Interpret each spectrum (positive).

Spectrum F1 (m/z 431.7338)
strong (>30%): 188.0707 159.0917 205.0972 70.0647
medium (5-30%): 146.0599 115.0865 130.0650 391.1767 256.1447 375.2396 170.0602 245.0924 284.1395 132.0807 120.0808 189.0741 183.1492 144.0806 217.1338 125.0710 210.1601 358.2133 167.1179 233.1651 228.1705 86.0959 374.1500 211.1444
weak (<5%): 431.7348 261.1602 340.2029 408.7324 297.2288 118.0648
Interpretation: By mass alone: 115.0865 C5H11N2O+, 86.0959 C5H12N+, 70.0647 C4H8N+. Commonly read as 70.0647 (proline immonium), though other structures fit. RT = 8.7 min

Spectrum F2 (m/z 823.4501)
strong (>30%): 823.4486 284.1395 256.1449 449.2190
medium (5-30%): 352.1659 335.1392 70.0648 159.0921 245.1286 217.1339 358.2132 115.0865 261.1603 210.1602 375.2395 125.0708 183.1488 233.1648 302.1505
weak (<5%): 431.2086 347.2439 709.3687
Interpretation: By mass alone: 115.0865 C5H11N2O+, 70.0648 C4H8N+. Commonly read as 70.0648 (proline immonium), though other structures fit. RT = 8.7 min

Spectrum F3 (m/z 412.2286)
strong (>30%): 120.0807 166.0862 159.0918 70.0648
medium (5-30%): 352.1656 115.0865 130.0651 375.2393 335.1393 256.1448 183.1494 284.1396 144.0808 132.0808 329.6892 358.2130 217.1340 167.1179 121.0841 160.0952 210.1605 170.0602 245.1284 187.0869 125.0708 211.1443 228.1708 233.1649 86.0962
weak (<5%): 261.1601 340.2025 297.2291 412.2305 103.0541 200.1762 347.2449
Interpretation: By mass alone: 115.0865 C5H11N2O+, 86.0962 C5H12N+, 70.0648 C4H8N+. Commonly read as 70.0648 (proline immonium), though other structures fit. RT = 8.8 min

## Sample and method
MS platform: impact II
Sample: run type: medium control; time: 48 h; treatment: vehicle (DMSO); extract: ethyl acetate liquid-liquid; medium: SCFM2
Dataset: Burkholderia trimethoprim SCFM2vsLB
MassIVE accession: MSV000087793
